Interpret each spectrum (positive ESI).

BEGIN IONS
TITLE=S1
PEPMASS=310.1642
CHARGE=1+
139.039 251 C7H7O3+ (C9H17NO2 lost)
203.106 999 C13H15O2+ (C3H9NO3 lost)
204.110 82
247.096 131 C14H15O4+ (C2H9NO lost)
265.107 370 C14H17O5+ (C2H7N lost)
END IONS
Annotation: Ion C16H24NO5+, likely [M+NH4]+ of C16H20O5; structure open. Observed at 4.3 min.

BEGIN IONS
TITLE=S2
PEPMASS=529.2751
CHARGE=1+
83.049 37 C5H7O+
139.039 252 C7H7O3+
165.088 39 C8H14NaO2+
195.098 42 C9H16NaO3+
203.106 916 C13H15O2+
204.110 61
219.101 46 C13H15O3+
247.096 139 C14H15O4+
265.107 447 C14H17O5+
266.110 42
403.208 216 C21H32NaO6+ (C7H10O2 lost)
529.277 999 C28H42NaO8+ (precursor)
END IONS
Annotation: Ion C28H42NaO8+, likely [M+Na]+ of C28H42O8; structure open. Observed at 4.3 min.

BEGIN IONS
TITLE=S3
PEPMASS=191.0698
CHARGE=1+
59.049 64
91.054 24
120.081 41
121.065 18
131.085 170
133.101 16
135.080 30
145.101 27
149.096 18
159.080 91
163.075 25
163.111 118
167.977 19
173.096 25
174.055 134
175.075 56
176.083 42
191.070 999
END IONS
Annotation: Neutral losses: CO to 163.075. Fragments with one fitting formula: 135.080 C9H11O+, 131.085 C10H11+, 121.065 C8H9O+, 91.054 C7H7+, 59.049 C3H7O+. Observed at 4.3 min.

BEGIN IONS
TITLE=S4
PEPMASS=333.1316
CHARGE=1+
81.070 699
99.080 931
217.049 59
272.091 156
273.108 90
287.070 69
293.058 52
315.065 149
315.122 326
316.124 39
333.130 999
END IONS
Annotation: Neutral losses: H2O to 315.122. Tentative formulas, best first: C18H21O6+ (score 0.77, explains 56%). If right, neutral C18H20O6, [M+H]+. Assuming C18H21O6+: peaks explained: 315.122 C18H19O5+, 217.049 C12H9O4+, 99.080 C6H11O+, 81.070 C6H9+. Observed at 4.3 min.

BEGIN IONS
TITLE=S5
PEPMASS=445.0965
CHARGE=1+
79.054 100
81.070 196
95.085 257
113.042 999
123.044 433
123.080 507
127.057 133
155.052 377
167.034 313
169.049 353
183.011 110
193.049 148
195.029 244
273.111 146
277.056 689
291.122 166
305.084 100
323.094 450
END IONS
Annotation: Fragments with one fitting formula: 169.049 C8H9O4+, 123.080 C8H11O+, 123.044 C7H7O2+, 95.085 C7H11+, 81.070 C6H9+, 79.054 C6H7+. Observed at 4.3 min.

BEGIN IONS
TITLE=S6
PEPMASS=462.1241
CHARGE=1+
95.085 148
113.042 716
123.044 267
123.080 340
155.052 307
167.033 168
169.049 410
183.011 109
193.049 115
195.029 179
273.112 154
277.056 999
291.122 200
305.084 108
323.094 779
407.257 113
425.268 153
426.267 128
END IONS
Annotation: Fragments with one fitting formula: 169.049 C8H9O4+, 123.080 C8H11O+, 123.044 C7H7O2+, 95.085 C7H11+. Tentative formulas, best first: C22H25ClN3O4S+ (score 0.39, explains 89%). Observed at 4.3 min.

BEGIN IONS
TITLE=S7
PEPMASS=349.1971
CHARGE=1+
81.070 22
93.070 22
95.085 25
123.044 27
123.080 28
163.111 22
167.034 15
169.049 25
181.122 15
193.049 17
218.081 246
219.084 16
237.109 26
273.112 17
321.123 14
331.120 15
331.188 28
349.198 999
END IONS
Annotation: Best ion formula, uncertain: C18H30NaO5+. A better scan would help confirm this. Observed at 4.3 min.

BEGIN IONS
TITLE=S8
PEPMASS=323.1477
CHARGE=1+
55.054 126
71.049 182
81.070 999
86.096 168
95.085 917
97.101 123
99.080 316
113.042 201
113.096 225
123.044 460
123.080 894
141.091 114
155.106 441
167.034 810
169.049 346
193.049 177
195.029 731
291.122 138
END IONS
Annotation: Neutral losses: CH4O to 291.122. Fragments with one fitting formula: 169.049 C8H9O4+, 155.106 C9H15O2+, 141.091 C8H13O2+, 123.080 C8H11O+, 123.044 C7H7O2+, 113.096 C7H13O+, 99.080 C6H11O+, 97.101 C7H13+, 95.085 C7H11+, 86.096 C5H12N+, 81.070 C6H9+, 71.049 C4H7O+, 55.054 C4H7+. Observed at 4.3 min.

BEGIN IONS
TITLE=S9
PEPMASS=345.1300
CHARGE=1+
81.070 65 C6H9+
95.085 61 C7H11+
107.085 46 C8H11+
109.101 39 C8H13+
121.101 60 C9H13+
145.101 43 C11H13+
163.039 45 C9H7O3+ (C8H15NaO3 lost)
163.072 247 C8H12NaO2+ (C9H10O4 lost)
177.088 484 C9H14NaO2+ (C8H8O4 lost)
203.106 55 C13H15O2+ (C4H7NaO4 lost)
207.099 270 C10H16NaO3+ (C7H6O3 lost)
257.116 41 C16H17O3+ (CH5NaO3 lost)
265.107 63 C14H17O5+ (C3H5NaO lost)
303.122 46 C17H19O5+ (H3NaO lost)
313.104 51 C16H18NaO5+ (CH4O lost)
321.063 69
327.194 49
345.129 999 C17H22NaO6+ (precursor)
END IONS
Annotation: Ion C17H22NaO6+, likely [M+Na]+ of C17H22O6; structure open. Observed at 4.3 min.

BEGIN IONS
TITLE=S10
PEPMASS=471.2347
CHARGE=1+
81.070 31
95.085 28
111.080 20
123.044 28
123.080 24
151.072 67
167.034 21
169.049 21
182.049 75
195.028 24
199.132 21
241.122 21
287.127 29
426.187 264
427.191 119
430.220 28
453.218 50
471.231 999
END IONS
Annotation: Fragments with one fitting formula: 123.080 C8H11O+, 123.044 C7H7O2+, 111.080 C7H11O+, 95.085 C7H11+, 81.070 C6H9+. Observed at 4.4 min.

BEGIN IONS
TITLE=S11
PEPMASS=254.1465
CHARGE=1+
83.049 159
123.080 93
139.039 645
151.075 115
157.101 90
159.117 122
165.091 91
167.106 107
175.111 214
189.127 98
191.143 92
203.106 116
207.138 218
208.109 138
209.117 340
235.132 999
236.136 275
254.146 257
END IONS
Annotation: Best ion formula, uncertain: C14H21O4+. The selected precursor is its M+1 isotope peak. Observed at 4.4 min.

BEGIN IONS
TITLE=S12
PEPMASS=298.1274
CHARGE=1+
111.044 67 C6H7O2+ (C8H13NO4 lost)
147.080 55 C10H11O+ (C4H9NO5 lost)
181.086 315 C10H13O3+ (C4H7NO3 lost)
191.070 43 C11H11O3+ (C3H9NO3 lost)
205.085 71 C12H13O3+ (C2H7NO3 lost)
209.117 63 C12H17O3+ (C2H3NO3 lost)
223.096 999 C12H15O4+ (C2H5NO2 lost)
224.102 119
298.128 224 C14H20NO6+ (precursor)
END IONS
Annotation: Best ion formula, uncertain: C14H20NO6+. Observed at 4.4 min.

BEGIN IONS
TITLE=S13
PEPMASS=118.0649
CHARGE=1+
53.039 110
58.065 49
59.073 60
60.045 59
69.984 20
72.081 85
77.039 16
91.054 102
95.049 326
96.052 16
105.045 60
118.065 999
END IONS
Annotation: Composition C8H8N+; not identified further. Observed at 4.4 min.

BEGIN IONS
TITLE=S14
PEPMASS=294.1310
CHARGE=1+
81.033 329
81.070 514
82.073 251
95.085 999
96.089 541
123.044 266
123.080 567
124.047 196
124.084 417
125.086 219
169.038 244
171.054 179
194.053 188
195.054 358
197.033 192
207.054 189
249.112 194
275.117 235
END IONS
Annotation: Fragments with one fitting formula: 123.080 C8H11O+, 123.044 C7H7O2+, 95.085 C7H11+, 81.070 C6H9+, 81.033 C5H5O+. Observed at 4.4 min.

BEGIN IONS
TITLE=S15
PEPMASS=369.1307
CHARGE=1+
67.054 102 C5H7+
81.033 119 C5H5O+
81.070 292 C6H9+
95.085 559 C7H11+
123.044 159 C7H7O2+
123.080 768 C8H11O+
124.084 90
141.091 126 C8H13O2+
151.039 96 C8H7O3+
167.034 275 C8H7O4+
169.049 222 C8H9O4+
193.049 291 C10H9O4+ (C9H13NaO2 lost)
195.029 347 C9H7O5+ (C10H15NaO lost)
205.049 100 C11H9O4+ (C8H13NaO2 lost)
273.112 199 C16H17O4+ (C3H5NaO2 lost)
291.122 999 C16H19O5+ (C3H3NaO lost)
292.126 271
369.130 792 C19H22NaO6+ (precursor)
END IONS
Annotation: Best ion formula, uncertain: C19H22NaO6+. A better scan would help confirm this. Observed at 4.4 min.

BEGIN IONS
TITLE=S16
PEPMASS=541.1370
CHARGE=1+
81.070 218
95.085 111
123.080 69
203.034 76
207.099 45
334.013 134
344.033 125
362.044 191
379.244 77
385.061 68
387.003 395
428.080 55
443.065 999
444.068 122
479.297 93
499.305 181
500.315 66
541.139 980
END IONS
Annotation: Fragments with one fitting formula: 123.080 C8H11O+, 95.085 C7H11+, 81.070 C6H9+. Tentative formulas, best first: C18H30NaO17+ (score 0.20, explains 69%). Observed at 4.4 min.

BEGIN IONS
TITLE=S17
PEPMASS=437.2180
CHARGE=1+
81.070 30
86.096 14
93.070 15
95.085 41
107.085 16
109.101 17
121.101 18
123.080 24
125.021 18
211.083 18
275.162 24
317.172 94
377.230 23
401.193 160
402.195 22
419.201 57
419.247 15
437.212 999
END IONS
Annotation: Fragments with one fitting formula: 123.080 C8H11O+, 121.101 C9H13+, 109.101 C8H13+, 107.085 C8H11+, 95.085 C7H11+, 93.070 C7H9+, 86.096 C5H12N+, 81.070 C6H9+. Observed at 4.4 min.

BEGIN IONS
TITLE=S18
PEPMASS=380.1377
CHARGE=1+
81.070 33 C6H9+
91.054 371 C7H7+
95.085 50
107.085 33
123.044 74 C7H7O2+
132.081 777 C9H10N+
133.084 37
185.042 62
203.143 34
221.153 33
323.117 178 C22H15N2O+ (C2H3NO lost)
325.179 39
343.190 87
344.193 37
361.199 49
380.138 999 C24H18N3O2+ (precursor)
END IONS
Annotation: [M+H]+ of C24H17N3O2; best candidate, uncertain: Benzomalvin B, CN1C(=O)c2ccccc2-n2c(nc3ccccc3c2=O)C1=Cc1ccccc1. Observed at 4.4 min.
Ranked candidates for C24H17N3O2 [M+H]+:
67% Benzomalvin B, CN1C(=O)c2ccccc2-n2c(nc3ccccc3c2=O)C1=Cc1ccccc1
33% other

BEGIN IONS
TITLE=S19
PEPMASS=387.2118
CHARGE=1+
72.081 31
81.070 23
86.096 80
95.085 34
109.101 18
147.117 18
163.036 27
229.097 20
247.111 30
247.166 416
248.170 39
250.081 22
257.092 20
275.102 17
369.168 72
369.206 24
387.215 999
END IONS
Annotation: Fragments with one fitting formula: 95.085 C7H11+, 86.096 C5H12N+, 81.070 C6H9+, 72.081 C4H10N+. Observed at 4.4 min.

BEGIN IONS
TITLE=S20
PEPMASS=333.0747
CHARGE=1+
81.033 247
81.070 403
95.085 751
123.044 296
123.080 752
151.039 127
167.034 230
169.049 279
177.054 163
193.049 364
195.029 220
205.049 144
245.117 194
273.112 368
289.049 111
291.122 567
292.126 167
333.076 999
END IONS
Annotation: Composition C20H13O5+; not identified further. A better scan would help confirm this. Observed at 4.4 min.

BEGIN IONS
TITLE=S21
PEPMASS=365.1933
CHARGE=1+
81.070 46 C6H9+
95.085 60 C7H11+
107.085 45 C8H11+
109.101 56 C8H13+
119.085 49 C9H11+
121.101 56 C9H13+
123.044 65 C7H7O2+
181.049 45 C9H9O4+ (C9H21NaO2 lost)
189.164 54 C14H21+ (C4H9NaO6 lost)
221.116 44
319.059 117
329.210 103
347.054 200
347.147 69
347.182 85 C18H28NaO5+ (H2O lost)
347.222 75
348.219 42
365.192 999 C18H30NaO6+ (precursor)
END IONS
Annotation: Best ion formula, uncertain: C18H30NaO6+. A better scan would help confirm this. Observed at 4.5 min.
Ranked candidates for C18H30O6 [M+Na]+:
38% 2,3-Dinor-6-keto-prostaglandin F1 a, CCCCCC(O)C=CC1C(O)CC(O)C1CC(=O)CCC(=O)O
62% other

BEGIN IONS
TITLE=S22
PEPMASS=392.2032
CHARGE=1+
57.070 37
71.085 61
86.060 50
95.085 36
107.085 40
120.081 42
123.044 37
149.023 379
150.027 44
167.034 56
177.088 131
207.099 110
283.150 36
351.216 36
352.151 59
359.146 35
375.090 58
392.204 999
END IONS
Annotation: Fragments with one fitting formula: 123.044 C7H7O2+, 120.081 C8H10N+, 107.085 C8H11+, 95.085 C7H11+, 86.060 C4H8NO+, 71.085 C5H11+, 57.070 C4H9+. Observed at 4.5 min.

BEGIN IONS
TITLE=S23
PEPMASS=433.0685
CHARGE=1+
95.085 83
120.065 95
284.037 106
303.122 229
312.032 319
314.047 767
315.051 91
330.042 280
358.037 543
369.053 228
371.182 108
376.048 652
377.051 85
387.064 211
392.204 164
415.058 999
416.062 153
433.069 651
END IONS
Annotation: Probably not a sample metabolite as such: iron adduct ion, FeC18H21N2O7+. Observed at 4.5 min.

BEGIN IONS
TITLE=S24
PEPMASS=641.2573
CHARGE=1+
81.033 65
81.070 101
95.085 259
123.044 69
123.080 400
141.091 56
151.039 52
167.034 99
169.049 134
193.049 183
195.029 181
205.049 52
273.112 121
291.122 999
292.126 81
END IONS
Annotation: Tentative formulas, best first: C34H41O12+ (score 0.71, explains 96%). If right, neutral C34H40O12, [M+H]+. Assuming C34H41O12+: fragment formulas: 291.122 C16H19O5+, 273.112 C16H17O4+, 205.049 C11H9O4+, 195.029 C9H7O5+, 193.049 C10H9O4+, 169.049 C8H9O4+, 167.034 C8H7O4+, 151.039 C8H7O3+, 141.091 C8H13O2+, 123.080 C8H11O+, 123.044 C7H7O2+, 95.085 C7H11+, 81.070 C6H9+, 81.033 C5H5O+. Observed at 4.5 min.

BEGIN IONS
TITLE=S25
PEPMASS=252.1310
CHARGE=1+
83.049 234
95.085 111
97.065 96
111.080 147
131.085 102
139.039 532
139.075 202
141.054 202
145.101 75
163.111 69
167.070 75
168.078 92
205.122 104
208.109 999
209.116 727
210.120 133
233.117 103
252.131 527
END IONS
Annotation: Best ion formula, uncertain: C14H19O4+. The selected precursor is its M+1 isotope peak. Observed at 4.5 min.

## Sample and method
Organism or sample type: Alternaria
Instrument: Q Exactive
Preparation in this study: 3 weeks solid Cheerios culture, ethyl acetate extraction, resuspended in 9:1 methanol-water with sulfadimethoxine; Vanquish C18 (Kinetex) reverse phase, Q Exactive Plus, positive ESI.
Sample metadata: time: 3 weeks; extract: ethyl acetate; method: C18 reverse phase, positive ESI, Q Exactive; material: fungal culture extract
Dataset: Chemical and Genetic Fungal Diversity
